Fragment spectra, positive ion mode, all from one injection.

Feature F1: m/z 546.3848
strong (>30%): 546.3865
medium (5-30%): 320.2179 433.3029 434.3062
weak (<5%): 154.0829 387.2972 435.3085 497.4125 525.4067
Likely formula C29H53N3O5 ([M+Na]+, ion C29H53N3NaO5+). Class: Carboxylic acids and derivatives. RT 11.8 min.
Annotated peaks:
- 546.3865 precursor
- 154.0829 C6H13NNaO2+

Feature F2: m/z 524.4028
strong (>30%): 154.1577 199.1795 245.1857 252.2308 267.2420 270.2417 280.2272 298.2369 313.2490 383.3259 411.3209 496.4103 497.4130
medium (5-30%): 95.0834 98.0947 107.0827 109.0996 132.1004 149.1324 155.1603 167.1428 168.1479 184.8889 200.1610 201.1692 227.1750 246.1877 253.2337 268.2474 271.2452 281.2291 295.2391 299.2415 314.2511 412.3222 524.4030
Composition C29H54N3O5+; not identified further. RT 11.8 min.

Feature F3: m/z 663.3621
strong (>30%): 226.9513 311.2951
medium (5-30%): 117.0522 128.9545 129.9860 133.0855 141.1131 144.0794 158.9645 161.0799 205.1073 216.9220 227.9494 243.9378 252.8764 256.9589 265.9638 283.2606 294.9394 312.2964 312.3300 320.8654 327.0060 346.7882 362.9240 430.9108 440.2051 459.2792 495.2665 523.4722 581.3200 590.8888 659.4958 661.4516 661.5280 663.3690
Fragments with one fitting formula: 144.0794 C10H10N+, 133.0855 C6H13O3+. RT 14.7 min.

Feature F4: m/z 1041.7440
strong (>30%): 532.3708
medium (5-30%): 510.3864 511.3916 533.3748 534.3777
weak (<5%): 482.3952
Best ion formula, uncertain: C56H102N6NaO10+. This ion alone may not settle the call. Some main peaks are unassigned, so the spectrum may be mixed. RT 11.4 min.

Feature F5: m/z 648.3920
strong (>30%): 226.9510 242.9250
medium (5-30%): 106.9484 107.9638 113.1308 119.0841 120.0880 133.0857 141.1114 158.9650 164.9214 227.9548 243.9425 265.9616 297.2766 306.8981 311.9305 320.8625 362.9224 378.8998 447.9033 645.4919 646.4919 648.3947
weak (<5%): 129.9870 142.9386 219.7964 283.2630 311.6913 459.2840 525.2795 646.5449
Fragments with one fitting formula: 141.1114 C6H13N4+, 133.0857 C6H13O3+, 119.0841 C9H11+, 113.1308 C8H17+. RT 14.7 min.

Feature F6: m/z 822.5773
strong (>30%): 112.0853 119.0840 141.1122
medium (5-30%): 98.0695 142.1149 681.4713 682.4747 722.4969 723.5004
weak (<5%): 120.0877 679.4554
Fragments with one fitting formula: 119.0840 C9H11+, 112.0853 C5H10N3+. RT 14.1 min.

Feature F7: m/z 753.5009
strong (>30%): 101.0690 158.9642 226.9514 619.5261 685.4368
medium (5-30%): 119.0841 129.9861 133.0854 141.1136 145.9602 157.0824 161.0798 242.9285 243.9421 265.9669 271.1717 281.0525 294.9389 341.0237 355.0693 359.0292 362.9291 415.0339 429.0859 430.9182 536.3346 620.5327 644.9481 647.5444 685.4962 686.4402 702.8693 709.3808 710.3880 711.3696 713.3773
Losses from the precursor: C5H8 to 685.4368. Fragments with one fitting formula: 133.0854 C6H13O3+, 119.0841 C9H11+, 101.0690 C4H9N2O+. RT 15.1 min.

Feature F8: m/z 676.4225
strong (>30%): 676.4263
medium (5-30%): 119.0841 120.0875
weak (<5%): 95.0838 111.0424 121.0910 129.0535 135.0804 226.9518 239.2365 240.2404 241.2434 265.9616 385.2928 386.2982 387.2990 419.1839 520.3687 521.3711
Fragments with one fitting formula: 119.0841 C9H11+, 95.0838 C7H11+. RT 15.0 min.

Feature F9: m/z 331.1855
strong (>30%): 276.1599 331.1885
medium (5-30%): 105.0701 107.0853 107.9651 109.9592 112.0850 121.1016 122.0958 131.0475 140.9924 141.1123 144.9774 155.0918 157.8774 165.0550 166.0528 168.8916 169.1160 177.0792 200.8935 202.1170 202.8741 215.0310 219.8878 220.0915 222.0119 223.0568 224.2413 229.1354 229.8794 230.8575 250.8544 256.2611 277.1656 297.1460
Best ion formula, uncertain: C18H28NaO4+. Some main peaks are unassigned, so the spectrum may be mixed. RT 9.6 min.

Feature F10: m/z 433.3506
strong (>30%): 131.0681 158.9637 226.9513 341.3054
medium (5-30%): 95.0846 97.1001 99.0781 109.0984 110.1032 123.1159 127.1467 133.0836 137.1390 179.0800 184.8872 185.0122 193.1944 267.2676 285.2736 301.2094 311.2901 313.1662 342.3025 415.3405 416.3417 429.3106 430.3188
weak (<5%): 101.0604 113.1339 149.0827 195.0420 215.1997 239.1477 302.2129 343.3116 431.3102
Likely formula C24H48O6 ([M+H]+, ion C24H49O6+). RT 13.2 min.

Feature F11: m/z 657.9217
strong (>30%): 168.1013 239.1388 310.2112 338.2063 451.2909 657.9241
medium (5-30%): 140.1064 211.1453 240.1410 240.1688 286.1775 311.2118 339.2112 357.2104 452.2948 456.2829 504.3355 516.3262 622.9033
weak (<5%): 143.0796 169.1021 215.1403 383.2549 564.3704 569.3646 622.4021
Fragments with one fitting formula: 168.1013 C9H14NO2+, 140.1064 C8H14NO+. RT 10.5 min.

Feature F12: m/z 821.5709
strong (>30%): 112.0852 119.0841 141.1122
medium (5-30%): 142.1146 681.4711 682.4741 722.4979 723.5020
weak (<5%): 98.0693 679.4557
Fragments with one fitting formula: 119.0841 C9H11+, 112.0852 C5H10N3+. RT 14.1 min.

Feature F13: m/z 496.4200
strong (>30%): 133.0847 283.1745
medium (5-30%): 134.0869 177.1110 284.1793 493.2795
Not annotated. RT 12.6 min.

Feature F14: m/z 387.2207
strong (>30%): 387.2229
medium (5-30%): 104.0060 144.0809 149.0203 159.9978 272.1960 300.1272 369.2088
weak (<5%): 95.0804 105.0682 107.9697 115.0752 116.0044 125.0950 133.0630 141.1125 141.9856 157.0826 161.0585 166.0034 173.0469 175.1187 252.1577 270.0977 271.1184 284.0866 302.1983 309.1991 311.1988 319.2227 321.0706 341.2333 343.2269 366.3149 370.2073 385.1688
Losses from the precursor: H2O to 369.2088. Fragments with one fitting formula: 115.0752 C6H11O2+, 105.0682 C8H9+. RT 9.8 min.

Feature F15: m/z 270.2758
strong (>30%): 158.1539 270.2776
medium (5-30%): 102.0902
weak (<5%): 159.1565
Composition C17H36NO+; not identified further. This scan alone may not settle the call. RT 11.2 min.

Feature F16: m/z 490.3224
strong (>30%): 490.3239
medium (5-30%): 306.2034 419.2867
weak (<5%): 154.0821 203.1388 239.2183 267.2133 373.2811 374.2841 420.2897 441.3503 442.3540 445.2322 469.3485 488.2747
Likely formula C25H45N3O5 ([M+Na]+, ion C25H45N3NaO5+). This scan alone may not settle the call. RT 10.2 min.
Annotated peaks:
- 490.3239 precursor
- 306.2034 C18H28NO3+
- 203.1388 C12H20NaO+
- 154.0821 C6H13NNaO2+

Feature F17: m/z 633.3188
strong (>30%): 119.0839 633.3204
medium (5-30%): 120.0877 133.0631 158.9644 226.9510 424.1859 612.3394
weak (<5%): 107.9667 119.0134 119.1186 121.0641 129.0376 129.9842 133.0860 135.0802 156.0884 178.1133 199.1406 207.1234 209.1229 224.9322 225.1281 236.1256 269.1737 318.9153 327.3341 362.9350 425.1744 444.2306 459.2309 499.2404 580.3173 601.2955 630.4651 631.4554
Fragments with one fitting formula: 135.0802 C9H11O+, 121.0641 C8H9O+, 119.0839 C9H11+. RT 13.7 min.

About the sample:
Source: Xenorhabdus
Mass spectrometer: impact
Preparation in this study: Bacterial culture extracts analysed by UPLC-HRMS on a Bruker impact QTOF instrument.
Study design: UPLC-HRMS screen of 30 entomopathogenic bacterial strains of the genera Xenorhabdus and Photorhabdus. Culture extracts of each strain were measured alongside blanks and medium controls to compare their metabolite profiles.
Title: Xenorhabdus Photorhabdus GoetheUni
